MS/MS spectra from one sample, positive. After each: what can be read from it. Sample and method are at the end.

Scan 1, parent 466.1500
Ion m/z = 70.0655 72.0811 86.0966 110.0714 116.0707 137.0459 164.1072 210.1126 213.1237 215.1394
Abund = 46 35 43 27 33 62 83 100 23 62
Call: Low-mass fragments fit 116.0707 C5H10NO2+, 86.0966 C5H12N+, 72.0811 C4H10N+, 70.0655 C4H8N+. Often a marker: 86.0966 (leucine or isoleucine immonium), 70.0655 (proline immonium); isomers are possible. RT 0.5 min.

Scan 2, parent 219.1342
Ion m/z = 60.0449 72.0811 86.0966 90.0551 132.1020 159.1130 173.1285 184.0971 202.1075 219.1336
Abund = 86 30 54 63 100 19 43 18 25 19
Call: Tentatively Serylleucine, CC(C)CC(NC(=O)C(N)CO)C(=O)O or a related isomer (C9H18N2O4, [M+H]+). Confidence 0.64. RT 0.7 min.
Fragment ions: 219.1336 C9H19N2O4+ (precursor) | 202.1075 C9H16NO4+ (NH3 lost) | 184.0971 C9H14NO3+ (H2O + NH3 lost) | 173.1285 C8H17N2O2+ (CH2O2 lost) | 159.1130 C7H15N2O2+ (C2H4O2 lost) | 132.1020 C6H14NO2+ (C3H5NO2 lost) | 90.0551 C3H8NO2+ (C6H11NO2 lost) | 86.0966 C5H12N+ (C4H7NO4 lost) | 72.0811 C4H10N+ (C5H9NO4 lost) | 60.0449 C2H6NO+ (C7H13NO3 lost)
Structure candidates for C9H18N2O4 [M+H]+, most likely first: 0.20 Serylleucine, CC(C)CC(NC(=O)C(N)CO)C(=O)O | 0.19 Ser-Ile, CCC(C)C(NC(=O)C(N)CO)C(=O)O | 0.61 other

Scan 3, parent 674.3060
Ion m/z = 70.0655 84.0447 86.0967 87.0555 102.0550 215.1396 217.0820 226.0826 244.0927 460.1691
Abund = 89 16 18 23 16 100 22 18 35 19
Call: Low-mass fragments fit 102.0550 C4H8NO2+, 87.0555 C3H7N2O+, 86.0967 C5H12N+, 84.0447 C4H6NO+, 70.0655 C4H8N+. Often a marker: 86.0967 (leucine or isoleucine immonium), 84.0447 (glutamate or glutamine fragment), 70.0655 (proline immonium); isomers are possible. RT 1.4 min.

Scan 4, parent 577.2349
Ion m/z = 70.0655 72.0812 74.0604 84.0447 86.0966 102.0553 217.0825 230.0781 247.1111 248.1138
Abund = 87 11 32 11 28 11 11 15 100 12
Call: Candidate ion formulas, none certain: C32H34FN2O7+ (score 0.87, explains 100%); C23H37N4O13+ (score 0.09, explains 100%). The first would be C32H33FN2O7 as [M+H]+. If C32H34FN2O7+: main product ions: 247.1111 C18H15O+, 102.0553 C4H8NO2+, 86.0966 C5H12N+, 84.0447 C4H6NO+, 74.0604 C3H8NO+, 72.0812 C4H10N+, 70.0655 C4H8N+. RT 1.3 min.

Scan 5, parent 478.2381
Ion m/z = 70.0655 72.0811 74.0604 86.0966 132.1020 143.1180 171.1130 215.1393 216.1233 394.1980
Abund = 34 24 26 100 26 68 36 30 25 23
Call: Low-mass fragments fit 86.0966 C5H12N+, 74.0604 C3H8NO+, 72.0811 C4H10N+, 70.0655 C4H8N+. Often a marker: 86.0966 (leucine or isoleucine immonium), 70.0655 (proline immonium); isomers are possible. RT 0.6 min.

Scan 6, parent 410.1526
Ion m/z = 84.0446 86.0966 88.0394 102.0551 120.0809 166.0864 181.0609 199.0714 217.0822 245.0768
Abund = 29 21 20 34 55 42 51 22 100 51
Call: Low-mass fragments fit 102.0551 C4H8NO2+, 88.0394 C3H6NO2+, 86.0966 C5H12N+, 84.0446 C4H6NO+. Often a marker: 86.0966 (leucine or isoleucine immonium), 84.0446 (glutamate or glutamine fragment); isomers are possible. RT 1.6 min.

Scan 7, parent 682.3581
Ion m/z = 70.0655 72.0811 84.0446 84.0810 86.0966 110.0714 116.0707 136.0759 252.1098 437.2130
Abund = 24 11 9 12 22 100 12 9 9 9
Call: Low-mass fragments fit 136.0759 C8H10NO+, 116.0707 C5H10NO2+, 86.0966 C5H12N+, 84.0810 C5H10N+, 84.0446 C4H6NO+, 72.0811 C4H10N+, 70.0655 C4H8N+. Often a marker: 86.0966 (leucine or isoleucine immonium), 70.0655 (proline immonium); isomers are possible. RT 1.7 min.

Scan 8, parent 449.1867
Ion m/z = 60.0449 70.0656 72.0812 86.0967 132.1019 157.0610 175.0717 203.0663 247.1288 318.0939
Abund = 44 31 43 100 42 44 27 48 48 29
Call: Low-mass fragments fit 157.0610 C6H9N2O3+, 86.0967 C5H12N+, 72.0812 C4H10N+, 70.0656 C4H8N+, 60.0449 C2H6NO+. Often a marker: 86.0967 (leucine or isoleucine immonium), 70.0656 (proline immonium); isomers are possible. RT 1.1 min.

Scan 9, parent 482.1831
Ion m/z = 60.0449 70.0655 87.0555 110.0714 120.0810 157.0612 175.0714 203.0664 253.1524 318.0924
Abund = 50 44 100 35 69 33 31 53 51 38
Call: Low-mass fragments fit 87.0555 C3H7N2O+, 70.0655 C4H8N+, 60.0449 C2H6NO+. Often a marker: 70.0655 (proline immonium); isomers are possible. RT 1.4 min.

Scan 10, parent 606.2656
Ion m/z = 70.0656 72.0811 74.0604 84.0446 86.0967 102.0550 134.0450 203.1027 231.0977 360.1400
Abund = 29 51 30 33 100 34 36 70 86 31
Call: Low-mass fragments fit 102.0550 C4H8NO2+, 86.0967 C5H12N+, 84.0446 C4H6NO+, 74.0604 C3H8NO+, 72.0811 C4H10N+, 70.0656 C4H8N+. Often a marker: 86.0967 (leucine or isoleucine immonium), 84.0446 (glutamate or glutamine fragment), 70.0656 (proline immonium); isomers are possible. RT 1.2 min.

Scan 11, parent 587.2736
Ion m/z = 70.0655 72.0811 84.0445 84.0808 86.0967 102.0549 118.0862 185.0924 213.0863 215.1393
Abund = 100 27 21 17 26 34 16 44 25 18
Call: Low-mass fragments fit 118.0862 C5H12NO2+, 102.0549 C4H8NO2+, 86.0967 C5H12N+, 84.0808 C5H10N+, 84.0445 C4H6NO+, 72.0811 C4H10N+, 70.0655 C4H8N+. Often a marker: 86.0967 (leucine or isoleucine immonium), 84.0808 (lysine or pipecolate immonium), 84.0445 (glutamate or glutamine fragment); isomers are possible. RT 1.3 min.

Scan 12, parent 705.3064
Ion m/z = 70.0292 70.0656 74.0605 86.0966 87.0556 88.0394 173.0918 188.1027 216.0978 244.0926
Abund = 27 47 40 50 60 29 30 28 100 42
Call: Candidate ion formulas, none certain: C26H49N4O18+ (score 0.50, explains 100%); C23H53N4O18S+ (score 0.49, explains 100%). If C26H49N4O18+: assigned ions: 244.0926 C9H14N3O5+, 216.0978 C8H14N3O4+, 188.1027 C7H14N3O3+, 173.0918 C7H13N2O3+, 88.0394 C3H6NO2+, 87.0556 C3H7N2O+, 86.0966 C5H12N+, 74.0605 C3H8NO+, 70.0656 C4H8N+, 70.0292 C3H4NO+. RT 1.4 min.

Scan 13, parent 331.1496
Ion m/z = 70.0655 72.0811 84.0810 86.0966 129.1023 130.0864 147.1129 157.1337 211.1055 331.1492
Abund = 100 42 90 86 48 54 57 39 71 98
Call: Candidate ion formulas, none certain: C14H23N2O7+ (score 0.34, explains 84%). Low-mass fragments fit 147.1129 C6H15N2O2+, 86.0966 C5H12N+, 84.0810 C5H10N+, 72.0811 C4H10N+, 70.0655 C4H8N+. Often a marker: 86.0966 (leucine or isoleucine immonium), 84.0810 (lysine or pipecolate immonium), 70.0655 (proline immonium); isomers are possible. RT 0.3 min.

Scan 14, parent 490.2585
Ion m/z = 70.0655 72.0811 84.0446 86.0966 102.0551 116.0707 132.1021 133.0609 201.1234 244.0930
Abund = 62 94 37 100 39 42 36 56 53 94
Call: Candidate ion formulas, none certain: C22H40N3O7S+ (score 0.13, explains 100%). Low-mass fragments fit 116.0707 C5H10NO2+, 102.0551 C4H8NO2+, 86.0966 C5H12N+, 84.0446 C4H6NO+, 72.0811 C4H10N+, 70.0655 C4H8N+. Often a marker: 86.0966 (leucine or isoleucine immonium), 84.0446 (glutamate or glutamine fragment), 70.0655 (proline immonium); isomers are possible. RT 1.5 min.

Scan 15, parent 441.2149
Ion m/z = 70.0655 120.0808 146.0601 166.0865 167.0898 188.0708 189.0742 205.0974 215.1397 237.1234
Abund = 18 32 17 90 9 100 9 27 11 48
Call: Likely formula C23H28N4O5 ([M+H]+, ion C23H29N4O5+). Confidence 0.74. RT 1.0 min.
Fragment ions: 237.1234 C12H17N2O3+ | 215.1397 C10H19N2O3+ | 205.0974 C11H13N2O2+ | 188.0708 C11H10NO2+ | 166.0865 C9H12NO2+ | 146.0601 C9H8NO+ | 70.0655 C4H8N+

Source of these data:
Species: Mus musculus
Mass spectrometer: Q Exactive
Strain: C57BL/6N
Method: C18 UHPLC, Q Exactive, positive mode
Material: feces
Data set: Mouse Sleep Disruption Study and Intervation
